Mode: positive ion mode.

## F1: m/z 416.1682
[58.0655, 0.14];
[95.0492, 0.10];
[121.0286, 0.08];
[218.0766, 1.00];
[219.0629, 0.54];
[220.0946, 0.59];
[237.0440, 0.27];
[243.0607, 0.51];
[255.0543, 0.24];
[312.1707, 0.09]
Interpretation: Fragments with one fitting formula: 95.0492 C6H7O+, 58.0655 C3H8N+. tR 2.4 min.

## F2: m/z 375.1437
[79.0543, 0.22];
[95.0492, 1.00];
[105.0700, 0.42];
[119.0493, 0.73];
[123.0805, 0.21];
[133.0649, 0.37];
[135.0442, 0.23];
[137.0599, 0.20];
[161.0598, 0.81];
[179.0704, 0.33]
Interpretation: Tentative composition C20H23O7+. tR 2.4 min.
Fragment ions: 79.0543: C6H7+; 95.0492: C6H7O+; 105.0700: C8H9+; 119.0493: C8H7O+; 123.0805: C8H11O+; 133.0649: C9H9O+; 135.0442: C8H7O2+; 137.0599: C8H9O2+; 161.0598: C10H9O2+; 179.0704: C10H11O3+

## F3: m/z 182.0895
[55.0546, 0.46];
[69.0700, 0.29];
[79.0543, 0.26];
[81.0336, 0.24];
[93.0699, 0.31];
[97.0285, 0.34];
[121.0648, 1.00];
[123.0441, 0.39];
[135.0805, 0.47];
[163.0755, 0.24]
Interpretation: Likely formula C10H12O3 ([M+H]+, ion C10H13O3+). The selected precursor is its M+1 isotope peak. tR 2.5 min.

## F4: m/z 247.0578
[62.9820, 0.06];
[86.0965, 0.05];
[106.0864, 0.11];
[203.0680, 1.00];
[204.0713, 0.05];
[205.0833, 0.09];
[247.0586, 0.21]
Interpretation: Tentative composition C11H12NaO5+. tR 2.6 min.
Fragment ions: 203.0680: C10H12NaO3+ (CO2 lost); 247.0586: precursor

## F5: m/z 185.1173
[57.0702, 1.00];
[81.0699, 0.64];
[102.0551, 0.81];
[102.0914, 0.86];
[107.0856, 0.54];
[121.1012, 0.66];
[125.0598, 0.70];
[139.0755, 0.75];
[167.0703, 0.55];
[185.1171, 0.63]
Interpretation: Likely formula C10H16O3 ([M+H]+, ion C10H17O3+). tR 2.4 min.
Fragment ions: 57.0702: C4H9+; 81.0699: C6H9+; 107.0856: C8H11+ (C2H6O3 lost); 121.1012: C9H13+ (CH2O2 + H2O lost); 125.0598: C7H9O2+ (C3H8O lost); 139.0755: C8H11O2+ (C2H6O lost); 185.1171: precursor

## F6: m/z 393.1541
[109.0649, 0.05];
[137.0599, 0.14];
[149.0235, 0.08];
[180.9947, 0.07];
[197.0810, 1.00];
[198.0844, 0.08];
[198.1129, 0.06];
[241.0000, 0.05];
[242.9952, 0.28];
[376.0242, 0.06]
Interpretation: Tentative composition C20H25O8+. tR 2.6 min.
Fragment ions: 109.0649: C7H9O+; 137.0599: C8H9O2+; 149.0235: C8H5O3+; 197.0810: C10H13O4+

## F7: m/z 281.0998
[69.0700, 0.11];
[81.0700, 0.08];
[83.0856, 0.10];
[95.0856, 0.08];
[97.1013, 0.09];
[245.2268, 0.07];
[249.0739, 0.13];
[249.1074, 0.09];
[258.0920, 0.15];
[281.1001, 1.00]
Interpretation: Likely formula C12H18O6 ([M+Na]+, ion C12H18NaO6+). tR 2.5 min.
Fragment ions: 69.0700: C5H9+; 81.0700: C6H9+; 83.0856: C6H11+; 95.0856: C7H11+; 97.1013: C7H13+; 249.0739: C11H14NaO5+ (CH4O lost); 281.1001: precursor

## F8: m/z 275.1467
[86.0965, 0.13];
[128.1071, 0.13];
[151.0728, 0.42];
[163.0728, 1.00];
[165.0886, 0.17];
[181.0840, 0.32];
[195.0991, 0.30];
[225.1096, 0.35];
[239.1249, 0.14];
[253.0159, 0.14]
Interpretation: Tentative composition C9H19N6O4+. tR 2.4 min.
Structure candidates for C9H18N6O4 [M+H]+, most likely first: COCN(CO)c1nc(N)nc(N(CO)COC)n1 (in silico): 0.09; COCN(COC)c1nc(N)nc(N(CO)CO)n1: 0.07; COCNc1nc(NCOC)nc(N(CO)CO)n1: 0.04; not listed: 0.80
Fragment ions: 86.0965: C5H12N+; 163.0728: C6H7N6+; 165.0886: C6H9N6+; 181.0840: C6H9N6O+ (C3H10O3 lost); 195.0991: C7H11N6O+ (C2H8O3 lost); 225.1096: C8H13N6O2+ (CH6O2 lost); 239.1249: C9H15N6O2+ (2 H2O lost)

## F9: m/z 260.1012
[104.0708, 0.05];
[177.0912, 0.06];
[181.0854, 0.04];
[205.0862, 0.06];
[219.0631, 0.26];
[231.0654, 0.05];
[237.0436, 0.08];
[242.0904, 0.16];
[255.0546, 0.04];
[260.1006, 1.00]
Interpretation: Tentative composition C11H15N3NaO3+. Another ion of the same compound would help confirm this. tR 2.5 min.

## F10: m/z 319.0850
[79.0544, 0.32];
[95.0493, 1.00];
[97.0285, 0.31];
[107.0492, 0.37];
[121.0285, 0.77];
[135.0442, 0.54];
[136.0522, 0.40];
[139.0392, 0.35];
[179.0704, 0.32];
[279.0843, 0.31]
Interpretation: Tentative composition C13H19O7S+. tR 2.4 min.
Fragment ions: 79.0544: C6H7+; 95.0493: C6H7O+; 97.0285: C5H5O2+; 107.0492: C7H7O+; 121.0285: C7H5O2+; 135.0442: C8H7O2+; 136.0522: C8H8O2+•; 139.0392: C7H7O3+; 179.0704: C10H11O3+

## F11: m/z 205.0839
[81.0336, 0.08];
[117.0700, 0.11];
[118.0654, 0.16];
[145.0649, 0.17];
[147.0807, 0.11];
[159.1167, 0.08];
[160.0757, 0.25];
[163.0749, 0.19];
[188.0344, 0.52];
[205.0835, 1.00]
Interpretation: Tentative composition C10H14NaO3+. A better scan would help confirm this. tR 2.5 min.

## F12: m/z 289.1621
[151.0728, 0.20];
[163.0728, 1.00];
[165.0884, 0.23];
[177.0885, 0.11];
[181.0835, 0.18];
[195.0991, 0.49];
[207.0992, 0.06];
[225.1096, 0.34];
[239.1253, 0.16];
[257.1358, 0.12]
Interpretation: Tentative composition C10H21N6O4+. Likely class: Organooxygen compounds. tR 2.5 min.
Fragment ions: 177.0885: C7H9N6+; 195.0991: C7H11N6O+ (C3H10O3 lost); 207.0992: C8H11N6O+ (C2H10O3 lost); 225.1096: C8H13N6O2+ (C2H8O2 lost); 239.1253: C9H15N6O2+ (CH6O2 lost); 257.1358: C9H17N6O3+ (CH4O lost)

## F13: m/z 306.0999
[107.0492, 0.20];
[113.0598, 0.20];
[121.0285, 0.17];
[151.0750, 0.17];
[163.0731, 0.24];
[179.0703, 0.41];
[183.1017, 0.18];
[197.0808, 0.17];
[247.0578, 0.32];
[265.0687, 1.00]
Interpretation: Likely formula C12H16O6S ([M+NH4]+, ion C12H20NO6S+). A better scan would help confirm this. tR 2.4 min.
Fragment ions: 107.0492: C7H7O+; 113.0598: C6H9O2+; 121.0285: C7H5O2+; 151.0750: C9H11O2+; 179.0703: C10H11O3+; 183.1017: C10H15O3+; 197.0808: C10H13O4+

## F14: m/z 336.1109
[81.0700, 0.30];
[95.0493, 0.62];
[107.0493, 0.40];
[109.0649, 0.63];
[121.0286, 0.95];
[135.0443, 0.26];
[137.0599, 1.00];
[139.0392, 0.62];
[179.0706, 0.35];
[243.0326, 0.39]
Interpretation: Reads as calcium adduct ion (CaC15H22NO5+). tR 2.5 min.

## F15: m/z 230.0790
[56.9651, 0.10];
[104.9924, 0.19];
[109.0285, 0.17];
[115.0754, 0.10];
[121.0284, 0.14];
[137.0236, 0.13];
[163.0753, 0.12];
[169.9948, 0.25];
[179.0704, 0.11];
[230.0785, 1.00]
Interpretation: Likely formula C11H13NO3 ([M+Na]+, ion C11H13NNaO3+). A better scan would help confirm this. tR 2.4 min.
Fragment ions: 109.0285: C6H5O2+; 115.0754: C6H11O2+; 121.0284: C7H5O2+; 137.0236: C7H5O3+ (C4H8NNa lost); 163.0753: C10H11O2+ (CH2NNaO lost); 179.0704: C10H11O3+ (CH2NNa lost); 230.0785: precursor

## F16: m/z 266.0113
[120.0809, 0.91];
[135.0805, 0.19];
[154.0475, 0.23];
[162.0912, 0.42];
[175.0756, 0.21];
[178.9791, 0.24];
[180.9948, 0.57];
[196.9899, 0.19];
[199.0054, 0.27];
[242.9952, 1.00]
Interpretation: Reads as iron adduct ion (FeC10H12NO4+). tR 2.5 min.

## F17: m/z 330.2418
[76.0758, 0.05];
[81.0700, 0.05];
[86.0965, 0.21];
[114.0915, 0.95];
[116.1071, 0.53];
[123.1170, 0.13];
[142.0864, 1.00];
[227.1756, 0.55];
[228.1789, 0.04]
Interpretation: Fragments with one fitting formula: 142.0864 C7H12NO2+, 123.1170 C9H15+, 116.1071 C6H14NO+, 114.0915 C6H12NO+, 86.0965 C5H12N+, 81.0700 C6H9+. Possible markers: 86.0965 (leucine or isoleucine immonium). tR 2.5 min.

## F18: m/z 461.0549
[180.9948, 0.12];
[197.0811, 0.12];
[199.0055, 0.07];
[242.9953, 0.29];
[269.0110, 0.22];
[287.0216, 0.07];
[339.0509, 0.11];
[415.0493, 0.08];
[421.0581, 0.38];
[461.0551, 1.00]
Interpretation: Precursor loses CH2O2 to 415.0493. tR 2.6 min.

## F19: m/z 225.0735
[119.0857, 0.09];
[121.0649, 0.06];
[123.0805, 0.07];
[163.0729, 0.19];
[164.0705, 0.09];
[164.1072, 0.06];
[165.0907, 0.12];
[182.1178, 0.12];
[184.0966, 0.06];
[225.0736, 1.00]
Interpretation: Likely formula C9H14O5 ([M+Na]+, ion C9H14NaO5+). A better scan would help confirm this. tR 2.4 min.
Fragment ions: 121.0649: C8H9O+; 123.0805: C8H11O+; 163.0729: C8H12NaO2+ (CH2O3 lost); 225.0736: precursor

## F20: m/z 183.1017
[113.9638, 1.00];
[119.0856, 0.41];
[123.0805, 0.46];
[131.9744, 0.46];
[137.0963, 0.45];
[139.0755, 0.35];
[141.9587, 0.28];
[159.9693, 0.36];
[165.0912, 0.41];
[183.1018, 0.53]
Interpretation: Likely formula C10H14O3 ([M+H]+, ion C10H15O3+). tR 2.3 min.
Fragment ions: 119.0856: C9H11+ (CH2O2 + H2O lost); 123.0805: C8H11O+ (C2H4O2 lost); 137.0963: C9H13O+ (CH2O2 lost); 139.0755: C8H11O2+ (C2H4O lost); 165.0912: C10H13O2+ (H2O lost); 183.1018: precursor

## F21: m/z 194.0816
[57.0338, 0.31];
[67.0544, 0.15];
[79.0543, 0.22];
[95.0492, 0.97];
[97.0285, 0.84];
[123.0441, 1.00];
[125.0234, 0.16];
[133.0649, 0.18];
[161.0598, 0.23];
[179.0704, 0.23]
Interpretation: Ion formula C10H12NO3+; adduct and structure open. A better scan would help confirm this. tR 2.3 min.
Fragment ions: 57.0338: C3H5O+; 67.0544: C5H7+; 79.0543: C6H7+; 95.0492: C6H7O+ (C4H5NO2 lost); 97.0285: C5H5O2+ (C5H7NO lost); 123.0441: C7H7O2+ (C3H5NO lost); 125.0234: C6H5O3+ (C4H7N lost); 133.0649: C9H9O+ (CH3NO2 lost)

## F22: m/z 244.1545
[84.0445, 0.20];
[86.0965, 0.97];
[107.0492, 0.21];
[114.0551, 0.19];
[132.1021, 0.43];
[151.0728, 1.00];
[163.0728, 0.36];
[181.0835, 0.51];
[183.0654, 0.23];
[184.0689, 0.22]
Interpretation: Ion formula C12H22NO4+; adduct and structure open. Some main peaks are unassigned, so the spectrum may be mixed. tR 2.4 min.

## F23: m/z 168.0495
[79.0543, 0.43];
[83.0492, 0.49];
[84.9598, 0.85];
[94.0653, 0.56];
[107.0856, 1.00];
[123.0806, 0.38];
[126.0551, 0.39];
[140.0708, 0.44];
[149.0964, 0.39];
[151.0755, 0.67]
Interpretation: Fragments with one fitting formula: 94.0653 C6H8N+, 83.0492 C5H7O+, 79.0543 C6H7+. tR 2.3 min.

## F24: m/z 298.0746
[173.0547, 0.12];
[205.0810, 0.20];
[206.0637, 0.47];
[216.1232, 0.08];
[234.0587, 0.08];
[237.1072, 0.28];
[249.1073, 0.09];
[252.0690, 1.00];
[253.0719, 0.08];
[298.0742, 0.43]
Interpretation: Likely formula C13H15NO5S ([M+H]+, ion C13H16NO5S+). tR 2.5 min.
Fragment ions: 206.0637: C11H12NOS+ (C2H4O4 lost); 234.0587: C12H12NO2S+ (CH2O2 + H2O lost); 252.0690: C12H14NO3S+ (CH2O2 lost); 298.0742: precursor

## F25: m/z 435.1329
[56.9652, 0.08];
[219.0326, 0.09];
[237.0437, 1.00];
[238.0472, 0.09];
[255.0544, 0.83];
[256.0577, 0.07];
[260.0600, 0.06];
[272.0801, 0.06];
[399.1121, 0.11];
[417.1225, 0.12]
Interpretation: Candidate ion formulas, none certain: C19H23N4O6S+ 0.43. Precursor loses H2O to 417.1225, 2 H2O to 399.1121. tR 2.5 min.

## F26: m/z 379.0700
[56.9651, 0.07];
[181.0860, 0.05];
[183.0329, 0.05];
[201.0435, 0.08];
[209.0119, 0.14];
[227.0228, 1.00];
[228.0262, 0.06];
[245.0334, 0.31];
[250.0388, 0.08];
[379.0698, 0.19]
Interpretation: Likely metal adduct ion. tR 2.6 min.

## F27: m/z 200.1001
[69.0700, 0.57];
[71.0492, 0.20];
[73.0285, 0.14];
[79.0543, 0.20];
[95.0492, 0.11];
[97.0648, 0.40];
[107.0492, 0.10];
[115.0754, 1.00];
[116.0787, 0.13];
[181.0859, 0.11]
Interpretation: Likely formula C10H14O4 ([M+H]+, ion C10H15O4+). The selected precursor is its M+1 isotope peak. tR 2.3 min.

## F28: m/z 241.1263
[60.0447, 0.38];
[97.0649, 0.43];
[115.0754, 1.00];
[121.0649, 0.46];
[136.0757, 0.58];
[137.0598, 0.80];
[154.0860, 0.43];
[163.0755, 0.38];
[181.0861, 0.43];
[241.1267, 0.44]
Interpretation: Tentative composition C12H18NO4+. The selected precursor is its M+1 isotope peak. tR 2.3 min.

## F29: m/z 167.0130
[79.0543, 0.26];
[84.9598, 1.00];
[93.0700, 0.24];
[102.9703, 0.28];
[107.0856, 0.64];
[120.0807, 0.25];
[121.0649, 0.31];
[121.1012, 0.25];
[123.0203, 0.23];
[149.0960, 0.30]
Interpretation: Likely inorganic or metal-containing ion. A better scan would help confirm this. tR 2.5 min.

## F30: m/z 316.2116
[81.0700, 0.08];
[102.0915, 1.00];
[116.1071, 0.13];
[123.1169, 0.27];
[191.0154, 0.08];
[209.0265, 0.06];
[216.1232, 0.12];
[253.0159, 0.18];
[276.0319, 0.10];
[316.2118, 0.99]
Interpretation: Tentatively COC(=O)CCC(=O)OCCN1C(C)(C)CC(O)CC1(C)C or a related isomer (C16H29NO5, [M+H]+). tR 2.4 min.
Structure candidates for C16H29NO5 [M+H]+, most likely first: COC(=O)CCC(=O)OCCN1C(C)(C)CC(O)CC1(C)C: 0.19; C=C(CC(=O)OC)OOCCN1C(C)(C)CC(O)CC1(C)C: 0.06; COC(=O)CCC(=O)OCCN1C(C)(C)CCC(O)C1(C)C: 0.05; COC(=O)CCC(=O)OC1CC(C)(C)N(CCO)C(C)(C)C1 (in silico): 0.03; not listed: 0.67
Fragment ions: 81.0700: C6H9+; 102.0915: C5H12NO+; 116.1071: C6H14NO+; 123.1169: C9H15+; 216.1232: C10H18NO4+; 316.2118: precursor

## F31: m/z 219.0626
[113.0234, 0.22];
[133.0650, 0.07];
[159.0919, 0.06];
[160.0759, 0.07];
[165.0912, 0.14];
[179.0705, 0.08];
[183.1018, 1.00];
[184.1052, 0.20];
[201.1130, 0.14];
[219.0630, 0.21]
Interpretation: Likely formula C10H12O4 ([M+Na]+, ion C10H12NaO4+). Some main peaks are unassigned, so the spectrum may be mixed. tR 2.6 min.

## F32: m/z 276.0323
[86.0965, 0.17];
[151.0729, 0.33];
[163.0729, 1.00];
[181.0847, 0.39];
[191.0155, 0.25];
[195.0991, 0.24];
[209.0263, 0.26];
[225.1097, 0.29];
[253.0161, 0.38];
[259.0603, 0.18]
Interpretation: Reads as calcium adduct ion (CaC7H14N3O4S+). tR 2.4 min.

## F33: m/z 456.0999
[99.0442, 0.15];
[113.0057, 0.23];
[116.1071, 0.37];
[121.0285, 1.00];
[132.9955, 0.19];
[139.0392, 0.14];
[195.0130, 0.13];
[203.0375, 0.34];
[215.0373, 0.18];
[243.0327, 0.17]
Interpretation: Fragments with one fitting formula: 139.0392 C7H7O3+, 116.1071 C6H14NO+, 99.0442 C5H7O2+. tR 2.5 min.

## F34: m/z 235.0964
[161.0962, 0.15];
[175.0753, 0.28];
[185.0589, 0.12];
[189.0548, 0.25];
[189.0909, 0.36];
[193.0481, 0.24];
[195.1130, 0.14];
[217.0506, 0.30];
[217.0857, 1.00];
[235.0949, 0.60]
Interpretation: Precursor loses H2O to 217.0857, CH2O2 to 189.0909, C2H6O to 189.0548, C2H4O2 to 175.0753. tR 2.6 min.

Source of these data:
Species: Alternaria
MS platform: Q Exactive
Preparation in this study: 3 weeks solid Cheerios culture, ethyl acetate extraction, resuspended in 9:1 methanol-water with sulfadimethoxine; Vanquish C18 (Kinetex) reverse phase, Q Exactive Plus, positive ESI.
Time: 3 weeks
Material: fungal culture extract
Method: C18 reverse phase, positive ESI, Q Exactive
Extract: ethyl acetate
Dataset: Chemical and Genetic Fungal Diversity
Tags: LCMS, ALTERNARIA
